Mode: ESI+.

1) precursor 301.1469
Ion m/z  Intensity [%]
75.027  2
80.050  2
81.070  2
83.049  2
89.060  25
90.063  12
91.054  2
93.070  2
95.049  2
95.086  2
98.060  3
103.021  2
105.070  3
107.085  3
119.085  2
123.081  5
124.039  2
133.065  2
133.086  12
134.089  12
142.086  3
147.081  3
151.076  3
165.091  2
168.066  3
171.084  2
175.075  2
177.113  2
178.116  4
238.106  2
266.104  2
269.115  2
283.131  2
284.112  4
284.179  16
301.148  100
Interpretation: Tentative composition C14H22NO6+. What was isolated is the M+1 isotope of that ion. Confidence 0.65. Eluted at 2.4 min.

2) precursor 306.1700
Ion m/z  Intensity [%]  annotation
83.073  1
84.081  1  C5H10N+
95.049  1  C6H7O+
96.081  12  C6H10N+
99.044  1  C5H7O2+
110.060  1  C6H8NO+
119.085  1  C9H11+
137.060  1  C8H9O2+
138.055  1  C7H8NO2+
139.076  1  C8H11O2+
141.055  1  C7H9O3+
163.075  1  C10H11O2+
165.054  1  C9H9O3+
179.069  1  C10H11O3+
191.070  1  C11H11O3+
193.085  1  C11H13O3+
197.081  1  C10H13O4+
207.065  1  C11H11O4+ loss of C6H13N
207.102  1  C12H15O3+ loss of C5H9NO
214.087  1
225.076  2
228.139  2  C15H18NO+ loss of C2H6O3
235.097  1  C13H15O4+ loss of C4H9N
243.086  1
246.149  1  C15H20NO2+ loss of C2H4O2
253.070  1
253.107  2
256.133  2  C16H18NO2+ loss of CH6O2
271.081  2
271.117  2
274.144  11  C16H20NO3+ loss of CH4O
288.124  1
288.161  2
289.089  1
289.122  1
306.170  100  C17H24NO4+ (precursor)
Interpretation: [M+H]+ of C17H23NO4; a weak lead is COC1CC=C2CCN3CCCC4(O)COC(=O)C=C4C23C1 or something close to it. Confidence 0.51. Eluted at 2.2 min.
Ranked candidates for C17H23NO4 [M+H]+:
  COC1CC=C2CCN3CCCC4(O)COC(=O)C=C4C23C1 (0.19)
  something else (0.81)

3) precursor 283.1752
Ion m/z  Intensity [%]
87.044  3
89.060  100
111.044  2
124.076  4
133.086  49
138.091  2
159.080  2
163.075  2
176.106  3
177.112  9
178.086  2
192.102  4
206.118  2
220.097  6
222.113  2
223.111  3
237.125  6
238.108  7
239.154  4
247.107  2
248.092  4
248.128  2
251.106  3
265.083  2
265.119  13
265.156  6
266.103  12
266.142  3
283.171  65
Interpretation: Low-mass fragments fit 133.086 C6H13O3+, 89.060 C4H9O2+. Formula candidates: C12H27O7+ (38% of fragment height). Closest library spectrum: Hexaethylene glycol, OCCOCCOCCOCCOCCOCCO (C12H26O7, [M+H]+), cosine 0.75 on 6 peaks; too weak to name it. Eluted at 2.4 min.

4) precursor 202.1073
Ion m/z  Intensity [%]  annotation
82.065  17  C5H8N+
83.049  42  C5H7O+
84.045  48  C4H6NO+
85.029  12  C4H5O2+
86.060  19  C4H8NO+
90.055  26  C3H8NO2+
95.049  39  C6H7O+
95.060  48
97.065  16  C6H9O+
98.060  31  C5H8NO+
99.044  26  C5H7O2+
100.076  22  C5H10NO+
101.060  16  C5H9O2+
107.049  12  C7H7O+ loss of C2H9NO3
110.060  45  C6H8NO+ loss of C3H8O3
111.044  48  C6H7O2+ loss of C3H9NO2
111.055  100
113.060  24
121.065  31  C8H9O+ loss of CH7NO3
124.076  30  C7H10NO+ loss of C2H6O3
125.060  48  C7H9O2+ loss of C2H7NO2
126.055  43  C6H8NO2+ loss of C3H8O2
128.071  97  C6H10NO2+ loss of C3H6O2
139.075  79  C8H11O2+ loss of CH5NO2
140.071  22  C7H10NO2+ loss of C2H6O2
142.086  56  C7H12NO2+ loss of C2H4O2
143.072  17
149.060  55  C9H9O2+ loss of 2 H2O + NH3
152.071  52  C8H10NO2+ loss of CH6O2
156.102  24  C8H14NO2+ loss of CH2O2
166.086  12  C9H12NO2+ loss of 2 H2O
167.070  52  C9H11O3+ loss of H2O + NH3
170.081  76  C8H12NO3+ loss of CH4O
184.097  37  C9H14NO3+ loss of H2O
185.081  94  C9H13O4+ loss of NH3
202.106  49  C9H16NO4+ (precursor)
Interpretation: The ion is C9H16NO4+. Confidence 1.00. Eluted at 2.2 min.

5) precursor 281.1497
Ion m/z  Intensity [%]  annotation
88.076  2  C4H10NO+
101.060  2  C5H9O2+
123.079  2
124.076  6  C7H10NO+
140.071  2  C7H10NO2+
147.092  6  C9H11N2+
165.077  2
174.092  2  C11H12NO+
176.107  2  C11H14NO+
192.102  2  C11H14NO2+ loss of C3H7NO2
193.098  4  C10H13N2O2+ loss of C4H8O2
204.102  2  C12H14NO2+ loss of C2H7NO2
207.113  2  C11H15N2O2+ loss of C3H6O2
208.133  2  C12H18NO2+ loss of C2H3NO2
217.136  2
218.082  2  C12H12NO3+ loss of C2H9NO
218.118  2  C13H16NO2+ loss of CH5NO2
219.115  2
219.150  3  C13H19N2O+ loss of CH2O3
220.134  2
221.095  2
231.114  2
235.110  3
235.145  3  C13H19N2O2+ loss of CH2O2
236.092  2  C12H14NO4+ loss of C2H7N
236.127  2
237.123  2  C12H17N2O3+ loss of C2H4O
245.129  8  C14H17N2O2+ loss of 2 H2O
246.112  2  C14H16NO3+ loss of H2O + NH3
249.091  2
249.123  4  C13H17N2O3+ loss of CH4O
263.104  8
263.139  21  C14H19N2O3+ loss of H2O
264.087  3
264.124  6
281.150  100  C14H21N2O4+ (precursor)
Interpretation: Tentative composition C14H21N2O4+. Confidence 0.90. Eluted at 2.4 min.

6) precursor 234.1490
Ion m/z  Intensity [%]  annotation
83.049  4  C5H7O+
86.060  1  C4H8NO+
87.044  2  C4H7O2+
95.049  1  C6H7O+
97.065  1  C6H9O+
99.044  1  C5H7O2+
100.076  1  C5H10NO+
110.060  3  C6H8NO+
111.044  3  C6H7O2+
113.060  1  C6H9O2+
114.055  1  C5H8NO2+
125.060  1  C7H9O2+
128.071  3  C6H10NO2+
139.075  1  C8H11O2+ loss of C6H9N
140.070  1  C7H10NO2+ loss of C7H10
142.086  1  C7H12NO2+ loss of C7H8
143.070  1
144.065  1
152.071  2  C8H10NO2+ loss of C6H10
155.070  1
170.081  1
173.082  2
174.058  1
174.128  2  C12H16N+ loss of C2H4O2
181.086  1
184.097  1
188.107  2  C12H14NO+ loss of C2H6O
190.061  1
199.060  1
199.096  2
202.107  3
202.123  2  C13H16NO+ loss of CH4O
216.102  7
216.138  1  C14H18NO+ loss of H2O
217.108  2
234.149  100  C14H20NO2+ (precursor)
Interpretation: The ion is C14H20NO2+. Confidence 0.97. Eluted at 2.3 min.

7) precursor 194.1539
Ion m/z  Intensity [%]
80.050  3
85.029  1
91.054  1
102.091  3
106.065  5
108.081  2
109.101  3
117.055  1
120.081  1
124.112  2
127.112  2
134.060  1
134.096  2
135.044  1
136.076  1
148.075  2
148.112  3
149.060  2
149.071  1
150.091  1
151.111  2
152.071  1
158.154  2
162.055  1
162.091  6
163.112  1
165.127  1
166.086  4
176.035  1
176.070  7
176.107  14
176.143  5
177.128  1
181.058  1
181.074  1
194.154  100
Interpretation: C12H20NO+; most likely C12H19NO as [M+H]+. No structure assigned. Eluted at 2.2 min.

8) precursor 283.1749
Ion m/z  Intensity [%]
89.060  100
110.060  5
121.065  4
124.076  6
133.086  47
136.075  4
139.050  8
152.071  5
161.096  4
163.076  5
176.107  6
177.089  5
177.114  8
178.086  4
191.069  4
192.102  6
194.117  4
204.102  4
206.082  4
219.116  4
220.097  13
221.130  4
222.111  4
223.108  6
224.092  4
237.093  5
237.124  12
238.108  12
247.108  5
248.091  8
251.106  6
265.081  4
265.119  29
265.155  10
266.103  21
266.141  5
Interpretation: Low-mass fragments fit 152.071 C8H10NO2+, 139.050 C6H7N2O2+, 133.086 C6H13O3+, 124.076 C7H10NO+, 89.060 C4H9O2+. No confident formula. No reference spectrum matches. Eluted at 2.3 min.

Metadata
Source given for the study: Ocean Environmental Samples
Instrument: Q Exactive
Run details: method: Q Exactive LC-MS
Dataset: 220420 PlumesBlooms EnvMetabOrbi
Tags: Ocean
